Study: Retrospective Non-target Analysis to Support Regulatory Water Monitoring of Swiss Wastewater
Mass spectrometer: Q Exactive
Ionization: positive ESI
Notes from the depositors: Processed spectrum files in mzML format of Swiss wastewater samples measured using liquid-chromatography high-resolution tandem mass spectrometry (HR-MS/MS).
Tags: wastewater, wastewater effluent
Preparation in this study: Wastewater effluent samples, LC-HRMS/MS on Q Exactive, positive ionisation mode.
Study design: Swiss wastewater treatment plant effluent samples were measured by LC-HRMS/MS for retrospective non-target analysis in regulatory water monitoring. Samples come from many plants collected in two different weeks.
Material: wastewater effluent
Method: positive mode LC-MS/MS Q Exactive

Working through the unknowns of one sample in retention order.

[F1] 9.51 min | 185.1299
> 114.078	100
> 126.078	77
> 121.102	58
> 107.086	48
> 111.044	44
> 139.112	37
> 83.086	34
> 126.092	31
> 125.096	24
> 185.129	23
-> Small ions: 139.112 C9H15O+, 125.096 C8H13O+, 121.102 C9H13+, 111.044 C6H7O2+, 107.086 C8H11+, 83.086 C6H11+.

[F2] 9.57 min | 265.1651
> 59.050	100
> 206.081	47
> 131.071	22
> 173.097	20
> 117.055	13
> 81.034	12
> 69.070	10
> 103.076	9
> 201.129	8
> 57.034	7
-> Best ion formula, uncertain: C12H25O6+.
Peaks:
57.034: C3H5O+
59.050: C3H7O+
69.070: C5H9+ loss of C7H16O6
81.034: C5H5O+ loss of C7H20O5
103.076: C5H11O2+ loss of C7H14O4
117.055: C5H9O3+ loss of C7H16O3
131.071: C6H11O3+ loss of C6H14O3

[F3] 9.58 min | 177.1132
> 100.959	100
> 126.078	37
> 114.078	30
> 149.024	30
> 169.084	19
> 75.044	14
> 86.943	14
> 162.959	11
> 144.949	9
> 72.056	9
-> Small ions: 75.044 C3H7O2+, 72.056 C2H6N3+.

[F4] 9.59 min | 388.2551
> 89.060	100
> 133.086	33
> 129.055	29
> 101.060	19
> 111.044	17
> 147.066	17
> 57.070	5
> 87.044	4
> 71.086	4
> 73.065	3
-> [M+NH4]+ of C16H34O9; probably Octaethylene glycol, OCCOCCOCCOCCOCCOCCOCCOCCO or a near isomer. Class: Organooxygen compounds.
Peaks:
57.070: C4H9+
87.044: C4H7O2+
89.060: C4H9O2+
101.060: C5H9O2+
111.044: C6H7O2+
129.055: C6H9O3+
133.086: C6H13O3+
147.066: C6H11O4+
Structure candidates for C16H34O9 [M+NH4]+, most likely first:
Octaethylene glycol, OCCOCCOCCOCCOCCOCCOCCOCCO 0.44
not listed 0.56

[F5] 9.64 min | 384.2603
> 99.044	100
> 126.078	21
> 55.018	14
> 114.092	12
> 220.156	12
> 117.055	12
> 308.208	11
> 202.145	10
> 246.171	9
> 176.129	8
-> Ion C17H38NO8+, likely [M+NH4]+ of C17H34O8; structure open. This scan alone may not settle the call.
Peaks:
55.018: C3H3O+
99.044: C5H7O2+
117.055: C5H9O3+
176.129: C8H18NO3+
202.145: C10H20NO3+ loss of C7H18O5
220.156: C10H22NO4+ loss of C7H16O4
308.208: C14H30NO6+ loss of C3H8O2

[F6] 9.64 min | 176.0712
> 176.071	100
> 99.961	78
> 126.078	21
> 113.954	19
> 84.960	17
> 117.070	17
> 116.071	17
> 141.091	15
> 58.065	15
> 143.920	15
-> Best ion formula, uncertain: C10H10NO2+. This spectrum alone may not be enough to confirm it.

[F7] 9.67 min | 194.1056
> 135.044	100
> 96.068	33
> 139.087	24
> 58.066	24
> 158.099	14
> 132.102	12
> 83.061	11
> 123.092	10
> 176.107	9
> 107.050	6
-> Small ions: 139.087 C7H11N2O+, 123.092 C7H11N2+, 83.061 C4H7N2+, 58.066 C3H8N+.

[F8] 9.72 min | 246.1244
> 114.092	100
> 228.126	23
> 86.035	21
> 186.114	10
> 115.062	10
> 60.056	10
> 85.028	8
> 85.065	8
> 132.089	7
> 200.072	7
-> Tentative formulas, best first: C13H16N3O2+ (71% of fragment height). The first would be C13H15N3O2 as [M+H]+. If C13H16N3O2+: main product ions: 200.072 C12H10NO2+, 114.092 C6H12NO+, 85.065 C5H9O+, 85.028 C4H5O2+.

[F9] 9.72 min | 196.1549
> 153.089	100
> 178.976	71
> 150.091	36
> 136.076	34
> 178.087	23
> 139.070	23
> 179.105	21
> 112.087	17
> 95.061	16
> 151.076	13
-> Composition C8H22NO4+; not identified further. This scan alone may not settle the call.

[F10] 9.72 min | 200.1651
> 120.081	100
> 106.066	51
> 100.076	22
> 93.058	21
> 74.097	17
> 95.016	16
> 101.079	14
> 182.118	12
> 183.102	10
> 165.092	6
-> Best ion formula, uncertain: C11H22NO2+.
Peaks:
74.097: C4H12N+ loss of C7H10O2
93.058: C6H7N+•
100.076: C5H10NO+ loss of C6H12O
106.066: C7H8N+ loss of C4H14O2
120.081: C8H10N+ loss of C3H12O2

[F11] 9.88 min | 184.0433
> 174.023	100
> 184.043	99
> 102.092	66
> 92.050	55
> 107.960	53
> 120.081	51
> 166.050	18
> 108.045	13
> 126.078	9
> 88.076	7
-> Small ions: 120.081 C8H10N+, 108.045 C6H6NO+, 92.050 C6H6N+. Possible markers: 120.081 (phenylalanine immonium).

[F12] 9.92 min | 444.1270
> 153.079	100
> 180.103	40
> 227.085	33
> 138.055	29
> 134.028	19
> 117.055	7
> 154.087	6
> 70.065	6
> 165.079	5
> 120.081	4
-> Tentative formulas, best first: C18H26N3O6S2+ (96% of fragment height). The first would be C18H25N3O6S2 as [M+H]+. If C18H26N3O6S2+: assigned ions: 180.103 C10H14NO2+, 154.087 C8H12NO2+, 138.055 C7H8NO2+, 134.028 C4H8NO2S+, 117.055 C5H9O3+, 70.065 C4H8N+.

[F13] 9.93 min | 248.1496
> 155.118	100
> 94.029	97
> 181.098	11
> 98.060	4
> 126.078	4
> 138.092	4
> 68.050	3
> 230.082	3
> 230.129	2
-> Small ions: 155.118 C8H15N2O+.

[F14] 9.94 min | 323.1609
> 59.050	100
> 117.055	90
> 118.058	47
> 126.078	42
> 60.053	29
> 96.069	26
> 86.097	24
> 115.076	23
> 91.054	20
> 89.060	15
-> Best ion formula, uncertain: C16H23N2O5+. This spectrum alone may not be enough to confirm it.
Peaks:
59.050: C3H7O+
86.097: C5H12N+
89.060: C4H9O2+
91.054: C7H7+
115.076: C6H11O2+
117.055: C5H9O3+

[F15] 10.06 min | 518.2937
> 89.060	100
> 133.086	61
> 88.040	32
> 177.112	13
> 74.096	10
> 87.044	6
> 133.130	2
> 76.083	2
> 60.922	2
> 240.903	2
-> Small ions: 133.086 C6H13O3+, 89.060 C4H9O2+, 88.040 C3H6NO2+, 87.044 C4H7O2+, 74.096 C4H12N+. Possible markers: 133.086 (polyethylene glycol unit), 89.060 (polyethylene glycol unit).
